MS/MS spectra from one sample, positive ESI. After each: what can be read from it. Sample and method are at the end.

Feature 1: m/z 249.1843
249.1868 214 C16H25O2+ precursor
194.1255 146
193.1223 999 C12H17O2+ (*c1cc(C(C)=O)cc(C(C)(C)C)c1O)
177.0967 56
159.0789 56
152.9883 46
137.0582 310 C8H9O2+
Best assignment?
[M+H]+ of C16H24O2, probably 3',5'-Bis(tert-butyl)-4'-hydroxyacetophenone, CC(=O)c1cc(C(C)(C)C)c(O)c(C(C)(C)C)c1. (p = 0.86). RT 6.4 min.
Possible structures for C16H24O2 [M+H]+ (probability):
- 3',5'-Bis(tert-butyl)-4'-hydroxyacetophenone, CC(=O)c1cc(C(C)(C)C)c(O)c(C(C)(C)C)c1, p=86%
- 1-(3,5-dibutyl-4-hydroxyphenyl)ethanone, CCCCc1cc(C(C)=O)cc(CCCC)c1O, p=4%
- none of these, p=10%

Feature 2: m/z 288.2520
288.2508 294 C16H34NO3+ precursor
270.2473 69
242.2454 156 C15H32NO+
211.2240 99
210.2209 510 C14H28N+
116.0692 999 C5H10NO2+
102.0532 123 C4H8NO2+
98.0606 57 C5H8NO+
Best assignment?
[M+H]+ of C16H33NO3; a weak lead is 2-(dodecylamino)-3-hydroxybutanoic acid, CCCCCCCCCCCCNC(C(=O)O)C(C)O or something close to it. (p = 0.57). RT 5.3 min.
Possible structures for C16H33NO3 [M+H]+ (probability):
- 2-(dodecylamino)-3-hydroxybutanoic acid, CCCCCCCCCCCCNC(C(=O)O)C(C)O, p=57%
- none of these, p=43%

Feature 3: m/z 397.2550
380.3039 80
379.2955 77
323.1859 324 C18H27O5+
268.1250 72
267.2062 58
267.1220 999 C14H19O5+
220.1748 73
219.1720 410 C15H23O+
214.1808 57
165.1164 68
164.1172 97
163.1504 53
163.1107 603 C11H15O+
161.0803 68 C7H13O4+
159.0803 97 C11H11O+
150.0625 68
149.0593 329 C9H9O2+
147.0797 66 C10H11O+
137.0785 52
107.0484 258 C7H7O+
Identity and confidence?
[M+H]+ of C22H36O6; best candidate, uncertain: CC(C)(C)c1cc(CCC(=O)OCC(CO)(CO)CO)cc(C(C)(C)C)c1O. (p = 0.67). RT 5.5 min.
Possible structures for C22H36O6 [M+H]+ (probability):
- CC(C)(C)c1cc(CCC(=O)OCC(CO)(CO)CO)cc(C(C)(C)C)c1O, p=67%
- CC(C)(C)c1cc(CCC(=O)C(O)C(CO)(CO)CO)cc(C(C)(C)C)c1O, p=3%
- none of these, p=30%

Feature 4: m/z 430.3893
312.2966 218
311.2939 999 C20H39O2+
Annotation?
[M]+ of C25H52NO4; a weak lead is bis(2-hydroxyethyl)-methyl-(2-octadecanoyloxyethyl)azanium, CCCCCCCCCCCCCCCCCC(=O)OCC[N+](C)(CCO)CCO or something close to it. (p = 0.62). RT 7.2 min.
Possible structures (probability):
- bis(2-hydroxyethyl)-methyl-(2-octadecanoyloxyethyl)azanium, CCCCCCCCCCCCCCCCCC(=O)OCC[N+](C)(CCO)CCO as [M]+, p=62%
- 2-(2-prop-2-enoxyethoxy)ethyl octadecanoate, C=CCOCCOCCOC(=O)CCCCCCCCCCCCCCCCC as [M+NH4]+, p=4%
- 2-[2-[2-(methylamino)ethoxy]ethoxy]ethyl octadecanoate, CCCCCCCCCCCCCCCCCC(=O)OCCOCCOCCNC as [M+H]+, p=3%
- none of these, p=31%

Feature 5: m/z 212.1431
212.1419 407 C15H18N+ precursor
171.0985 56
170.0967 268 C12H12N+
169.0895 181
168.0808 57 C12H10N+
153.0693 42 C12H9+
135.1040 80
134.0954 55 C9H12N+
121.0824 94
120.0801 999 C8H10N+
93.0572 73
Best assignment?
[M+H]+ of C15H17N; best candidate, uncertain: N-phenyl-4-propan-2-ylaniline, CC(C)c1ccc(Nc2ccccc2)cc1. Likely class: Benzene and substituted derivatives. (p = 0.67). RT 6.8 min.
Possible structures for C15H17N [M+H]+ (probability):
- N-phenyl-4-propan-2-ylaniline, CC(C)c1ccc(Nc2ccccc2)cc1, p=67%
- none of these, p=33%

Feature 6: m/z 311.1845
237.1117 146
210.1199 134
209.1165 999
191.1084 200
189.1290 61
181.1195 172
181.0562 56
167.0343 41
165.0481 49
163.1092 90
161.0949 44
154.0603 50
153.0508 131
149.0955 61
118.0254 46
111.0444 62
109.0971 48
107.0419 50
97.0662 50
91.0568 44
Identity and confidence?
No confident formula. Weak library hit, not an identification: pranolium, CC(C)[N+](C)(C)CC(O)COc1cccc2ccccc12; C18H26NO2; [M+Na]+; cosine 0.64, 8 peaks. RT 5.2 min.

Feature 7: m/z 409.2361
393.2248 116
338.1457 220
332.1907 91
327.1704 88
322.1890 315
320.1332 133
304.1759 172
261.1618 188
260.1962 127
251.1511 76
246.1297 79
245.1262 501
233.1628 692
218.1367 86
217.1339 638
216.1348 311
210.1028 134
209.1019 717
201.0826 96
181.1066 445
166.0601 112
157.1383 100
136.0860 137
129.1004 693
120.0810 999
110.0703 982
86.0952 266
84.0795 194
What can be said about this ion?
Fragments with one fitting formula: 120.0810 C8H10N+, 86.0952 C5H12N+, 84.0795 C5H10N+. No confident formula. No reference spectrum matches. RT 3.4 min.

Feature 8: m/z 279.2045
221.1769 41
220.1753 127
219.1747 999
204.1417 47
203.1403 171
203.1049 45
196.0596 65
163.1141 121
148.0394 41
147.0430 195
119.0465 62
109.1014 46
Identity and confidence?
Candidate ion formulas, none certain: C16H27N2O2+ 0.27. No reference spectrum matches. RT 6.1 min.

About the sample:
Mass spectrometer: maXis
Run type: blank
Study: S aureus infection biomarkers
